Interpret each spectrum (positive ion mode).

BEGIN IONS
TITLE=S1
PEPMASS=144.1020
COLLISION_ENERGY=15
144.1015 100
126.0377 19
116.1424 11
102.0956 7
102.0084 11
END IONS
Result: Ion formula probably C7H14NO2+. tR 469 s.

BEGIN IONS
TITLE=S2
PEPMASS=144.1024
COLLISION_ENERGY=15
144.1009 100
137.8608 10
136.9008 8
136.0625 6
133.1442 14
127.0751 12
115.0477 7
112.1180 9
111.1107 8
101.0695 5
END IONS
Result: Ion formula probably C7H14NO2+. This scan alone may not settle the call. tR 452 s.

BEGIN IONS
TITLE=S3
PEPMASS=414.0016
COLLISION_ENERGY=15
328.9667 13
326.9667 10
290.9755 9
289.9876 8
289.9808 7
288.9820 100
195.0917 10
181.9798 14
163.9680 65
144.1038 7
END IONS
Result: Likely inorganic or metal-containing ion. This scan alone may not settle the call. tR 471 s.

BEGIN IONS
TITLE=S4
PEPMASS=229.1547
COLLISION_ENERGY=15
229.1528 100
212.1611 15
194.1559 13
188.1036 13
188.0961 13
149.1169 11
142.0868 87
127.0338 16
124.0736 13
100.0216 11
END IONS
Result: Ion formula probably C11H21N2O3+. tR 563 s.
Fragment ions: 229.1528: C11H21N2O3+ (precursor); 149.1169: C7H17O3+ loss of C4H4N2; 142.0868: C7H12NO2+ loss of C4H9NO

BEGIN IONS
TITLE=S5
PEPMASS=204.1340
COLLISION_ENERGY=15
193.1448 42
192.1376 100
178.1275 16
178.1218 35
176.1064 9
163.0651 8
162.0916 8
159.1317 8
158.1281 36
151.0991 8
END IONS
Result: Ion formula probably C8H18N3O3+. This spectrum alone may not be enough to confirm it. Some main peaks are unassigned, so the spectrum may be mixed. tR 546 s.

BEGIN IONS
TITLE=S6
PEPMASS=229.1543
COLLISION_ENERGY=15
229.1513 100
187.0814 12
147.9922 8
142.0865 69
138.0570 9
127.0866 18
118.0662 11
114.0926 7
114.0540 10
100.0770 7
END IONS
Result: Ranked ion formulas (unconfirmed): C11H21N2O3+ (58% of fragment height). If right, neutral C11H20N2O3, [M+H]+. Under C11H21N2O3+: peaks explained: 142.0865 C7H12NO2+, 127.0866 C6H11N2O+, 118.0662 C8H8N+, 114.0926 C6H12NO+, 114.0540 C5H8NO2+, 100.0770 C5H10NO+. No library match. tR 507 s.

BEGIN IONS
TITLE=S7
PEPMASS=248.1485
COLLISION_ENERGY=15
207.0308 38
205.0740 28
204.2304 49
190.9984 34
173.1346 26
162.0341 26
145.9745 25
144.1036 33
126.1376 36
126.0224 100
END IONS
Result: Ion formula probably C11H22NO5+. This scan alone may not settle the call. Some main peaks are unassigned, so the spectrum may be mixed. tR 500 s.

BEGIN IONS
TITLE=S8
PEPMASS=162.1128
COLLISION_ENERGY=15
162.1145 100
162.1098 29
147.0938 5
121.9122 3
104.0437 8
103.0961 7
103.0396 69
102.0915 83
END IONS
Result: Composition C7H16NO3+; not identified further. This scan alone may not settle the call. tR 570 s.
Fragment ions: 162.1145: C7H16NO3+ (precursor); 103.0396: C4H7O3+ loss of C3H9N; 102.0915: C5H12NO+ loss of C2H4O2

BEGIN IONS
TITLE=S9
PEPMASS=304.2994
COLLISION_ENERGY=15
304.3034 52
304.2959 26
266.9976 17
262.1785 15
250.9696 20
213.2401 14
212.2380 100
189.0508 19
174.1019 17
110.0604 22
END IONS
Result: [M]+ of C21H38N; a weak lead is Benzododecinium, CCCCCCCCCCCC[N+](C)(C)Cc1ccccc1 or something close to it. Some main peaks are unassigned, so the spectrum may be mixed. tR 550 s.

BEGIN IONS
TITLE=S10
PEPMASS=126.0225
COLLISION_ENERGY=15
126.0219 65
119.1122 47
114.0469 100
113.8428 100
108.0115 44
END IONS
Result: Ion formula probably C2H8NO3S+. This scan alone may not settle the call. Some main peaks are unassigned, so the spectrum may be mixed. tR 505 s.

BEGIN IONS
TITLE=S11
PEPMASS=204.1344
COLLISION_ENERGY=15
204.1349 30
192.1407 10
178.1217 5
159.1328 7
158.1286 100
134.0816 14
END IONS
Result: Ion formula probably C8H18N3O3+. This spectrum alone may not be enough to confirm it. tR 513 s.
Ranked candidates for C8H17N3O3 [M+H]+: CN=C(NC)NCCCC(O)C(=O)O (in silico) (10%); not listed (90%)
Fragment ions: 204.1349: C8H18N3O3+ (precursor); 158.1286: C7H16N3O+ loss of CH2O2; 134.0816: C5H12NO3+ loss of C3H6N2

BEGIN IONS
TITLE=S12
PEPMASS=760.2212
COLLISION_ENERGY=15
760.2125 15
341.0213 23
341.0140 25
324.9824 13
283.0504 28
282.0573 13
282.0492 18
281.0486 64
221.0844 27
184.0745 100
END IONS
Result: Likely siloxane background ion. This scan alone may not settle the call. The spectrum may be mixed. tR 443 s.

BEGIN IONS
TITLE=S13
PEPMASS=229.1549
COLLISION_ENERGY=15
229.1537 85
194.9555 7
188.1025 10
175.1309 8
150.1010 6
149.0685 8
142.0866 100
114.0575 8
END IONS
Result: [M]+ of C11H21N2O3; best candidate, uncertain: Tmap, CC(C(=O)N1CCCC1C(=O)[O-])[N+](C)(C)C. This scan alone may not settle the call. tR 579 s.
Ranked candidates for C11H20N2O3 [M]+: Tmap, CC(C(=O)N1CCCC1C(=O)[O-])[N+](C)(C)C (63%); not listed (37%)
Fragment ions: 229.1537: C11H21N2O3+ (precursor); 142.0866: C7H12NO2+ loss of C4H9NO

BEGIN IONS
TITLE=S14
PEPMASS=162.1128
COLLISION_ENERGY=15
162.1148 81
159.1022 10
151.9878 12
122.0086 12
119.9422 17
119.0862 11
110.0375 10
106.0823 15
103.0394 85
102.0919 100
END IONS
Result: Neutral losses: C3H9N to 103.0394, C2H4O2 to 102.0919. Low-mass fragments fit 103.0394 C4H7O3+. Ranked ion formulas (unconfirmed): C7H16NO3+ (27% of fragment height). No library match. tR 602 s.

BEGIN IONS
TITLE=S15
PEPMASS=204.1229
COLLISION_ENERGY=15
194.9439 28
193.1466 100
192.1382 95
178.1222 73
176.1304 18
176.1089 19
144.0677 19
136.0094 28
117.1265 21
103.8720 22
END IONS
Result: Ion formula probably C9H18NO4+. This scan alone may not settle the call. Some main peaks are unassigned, so the spectrum may be mixed. tR 497 s.

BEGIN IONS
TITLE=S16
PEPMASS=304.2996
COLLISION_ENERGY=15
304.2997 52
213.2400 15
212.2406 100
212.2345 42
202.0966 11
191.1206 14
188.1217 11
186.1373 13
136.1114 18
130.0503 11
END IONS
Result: Ion formula probably C21H38N+. Some main peaks are unassigned, so the spectrum may be mixed. tR 458 s.

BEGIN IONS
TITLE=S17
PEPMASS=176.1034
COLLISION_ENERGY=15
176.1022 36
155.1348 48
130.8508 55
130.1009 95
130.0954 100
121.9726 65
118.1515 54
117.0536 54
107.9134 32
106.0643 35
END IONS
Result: Composition C6H14N3O3+; not identified further. This scan alone may not settle the call. Some main peaks are unassigned, so the spectrum may be mixed. tR 606 s.

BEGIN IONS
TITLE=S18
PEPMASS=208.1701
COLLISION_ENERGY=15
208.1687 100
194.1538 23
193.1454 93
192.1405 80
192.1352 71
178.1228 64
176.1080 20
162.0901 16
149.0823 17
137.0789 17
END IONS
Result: Ion formula probably C13H22NO+. This scan alone may not settle the call. tR 583 s.

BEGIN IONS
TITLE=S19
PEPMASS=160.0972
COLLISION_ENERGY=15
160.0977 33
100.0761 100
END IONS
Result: Likely formula C7H13NO3 ([M+H]+, ion C7H14NO3+). This scan alone may not settle the call. tR 538 s.
Ranked candidates for C7H13NO3 [M+H]+: C2:0 N-Acyl 5-aminovaleric acid, CC(=O)NCCCCC(=O)O (10%); not listed (90%)
Fragment ions: 160.0977: C7H14NO3+ (precursor); 100.0761: C5H10NO+ loss of C2H4O2

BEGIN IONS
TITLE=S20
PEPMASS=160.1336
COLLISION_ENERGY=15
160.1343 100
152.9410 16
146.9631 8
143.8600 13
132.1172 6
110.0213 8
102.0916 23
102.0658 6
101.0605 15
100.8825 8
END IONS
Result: Ion formula probably C8H18NO2+. tR 642 s.

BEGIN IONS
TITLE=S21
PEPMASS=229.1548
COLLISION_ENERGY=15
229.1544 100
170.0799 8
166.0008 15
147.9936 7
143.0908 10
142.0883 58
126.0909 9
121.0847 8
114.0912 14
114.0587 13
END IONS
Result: Composition C11H21N2O3+; not identified further. This scan alone may not settle the call. tR 474 s.

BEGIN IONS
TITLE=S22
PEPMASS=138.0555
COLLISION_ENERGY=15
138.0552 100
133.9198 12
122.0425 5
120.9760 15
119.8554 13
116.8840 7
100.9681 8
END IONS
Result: Ion formula probably C7H8NO2+. This scan alone may not settle the call. tR 485 s.

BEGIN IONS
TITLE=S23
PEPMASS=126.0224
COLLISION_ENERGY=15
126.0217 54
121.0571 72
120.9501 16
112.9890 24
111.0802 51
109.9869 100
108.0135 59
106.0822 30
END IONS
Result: Composition C2H8NO3S+; not identified further. This scan alone may not settle the call. Some main peaks are unassigned, so the spectrum may be mixed. tR 472 s.

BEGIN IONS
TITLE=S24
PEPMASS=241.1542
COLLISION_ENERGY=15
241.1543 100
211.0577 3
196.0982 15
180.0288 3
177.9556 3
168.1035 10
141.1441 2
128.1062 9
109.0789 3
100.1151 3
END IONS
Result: Ion formula probably C12H21N2O3+. tR 511 s.

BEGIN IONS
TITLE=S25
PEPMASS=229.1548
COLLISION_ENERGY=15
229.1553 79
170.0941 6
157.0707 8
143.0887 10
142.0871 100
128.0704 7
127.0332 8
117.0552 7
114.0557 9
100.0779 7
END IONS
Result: Ion formula probably C11H21N2O3+. This spectrum alone may not be enough to confirm it. tR 594 s.
Ranked candidates for C11H20N2O3 [M+H]+: Tmap, CC(C(=O)N1CCCC1C(=O)[O-])[N+](C)(C)C (44%); not listed (56%)
Fragment ions: 229.1553: C11H21N2O3+ (precursor); 142.0871: C7H12NO2+ loss of C4H9NO; 128.0704: C6H10NO2+ loss of C5H11NO; 117.0552: C5H9O3+ loss of C6H12N2; 114.0557: C5H8NO2+ loss of C6H13NO

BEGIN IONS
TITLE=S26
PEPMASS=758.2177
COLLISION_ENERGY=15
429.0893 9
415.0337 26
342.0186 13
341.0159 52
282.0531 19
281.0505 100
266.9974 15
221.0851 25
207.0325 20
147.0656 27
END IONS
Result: Likely siloxane background ion. This scan alone may not settle the call. tR 547 s.

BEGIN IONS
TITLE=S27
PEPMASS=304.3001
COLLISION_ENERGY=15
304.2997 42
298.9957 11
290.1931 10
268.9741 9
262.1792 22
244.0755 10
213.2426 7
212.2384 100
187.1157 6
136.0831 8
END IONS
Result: [M]+ of C21H38N; a weak lead is Benzododecinium, CCCCCCCCCCCC[N+](C)(C)Cc1ccccc1 or something close to it. tR 582 s.
Ranked candidates for C21H38N [M]+: Benzododecinium, CCCCCCCCCCCC[N+](C)(C)Cc1ccccc1 (57%); not listed (43%)
Fragment ions: 304.2997: C21H38N+ (precursor); 212.2384: C14H30N+ loss of C7H8

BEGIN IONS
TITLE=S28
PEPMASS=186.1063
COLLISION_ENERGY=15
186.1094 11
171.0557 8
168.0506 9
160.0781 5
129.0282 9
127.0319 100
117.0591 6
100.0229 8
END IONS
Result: Ion formula probably C8H16N3S+. This spectrum alone may not be enough to confirm it. tR 526 s.
Fragment ions: 127.0319: C5H7N2S+ loss of C3H9N

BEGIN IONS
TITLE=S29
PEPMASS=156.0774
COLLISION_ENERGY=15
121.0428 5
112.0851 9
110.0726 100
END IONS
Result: [M+H]+ of C6H9N3O2, probably histidine, NC(Cc1c[nH]cn1)C(=O)O. Likely class: Carboxylic acids and derivatives. This scan alone may not settle the call. tR 625 s.
Ranked candidates for C6H9N3O2 [M+H]+: histidine, NC(Cc1c[nH]cn1)C(=O)O (82%); not listed (18%)
Fragment ions: 110.0726: C5H8N3+ histidine immonium

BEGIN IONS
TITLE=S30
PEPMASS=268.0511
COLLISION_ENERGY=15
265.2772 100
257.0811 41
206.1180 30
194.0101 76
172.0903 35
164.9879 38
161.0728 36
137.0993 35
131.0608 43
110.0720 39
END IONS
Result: Ion formula probably C9H15KN3O2S+. Another ion of the same compound would help confirm this. Some main peaks are unassigned, so the spectrum may be mixed. tR 527 s.

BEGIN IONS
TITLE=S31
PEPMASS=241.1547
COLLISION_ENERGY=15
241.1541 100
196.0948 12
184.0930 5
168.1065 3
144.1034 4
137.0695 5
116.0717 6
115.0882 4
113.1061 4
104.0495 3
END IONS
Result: Ion formula probably C12H21N2O3+. This scan alone may not settle the call. tR 543 s.

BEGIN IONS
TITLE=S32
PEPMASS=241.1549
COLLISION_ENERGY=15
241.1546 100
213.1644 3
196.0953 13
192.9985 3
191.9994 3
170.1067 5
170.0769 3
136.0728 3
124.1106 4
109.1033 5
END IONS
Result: Ion formula probably C12H21N2O3+. This spectrum alone may not be enough to confirm it. tR 574 s.

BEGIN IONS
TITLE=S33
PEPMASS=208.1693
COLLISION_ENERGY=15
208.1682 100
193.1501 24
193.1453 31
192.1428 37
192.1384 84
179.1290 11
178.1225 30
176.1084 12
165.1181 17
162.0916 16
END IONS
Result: Ion formula probably C13H22NO+. This scan alone may not settle the call. tR 447 s.
Fragment ions: 208.1682: C13H22NO+ (precursor); 193.1453: C12H19NO+•; 192.1384: C12H18NO+ loss of CH4; 178.1225: C11H16NO+ loss of C2H6

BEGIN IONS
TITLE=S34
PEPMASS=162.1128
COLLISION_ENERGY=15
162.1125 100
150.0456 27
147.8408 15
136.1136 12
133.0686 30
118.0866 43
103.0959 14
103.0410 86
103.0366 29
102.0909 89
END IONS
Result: Neutral losses: C3H9N to 103.0410. Low-mass fragments fit 118.0866 C5H12NO2+. No confident formula. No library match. tR 619 s.

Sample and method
Mass spectrometer: Waters SYNAPT G2-S
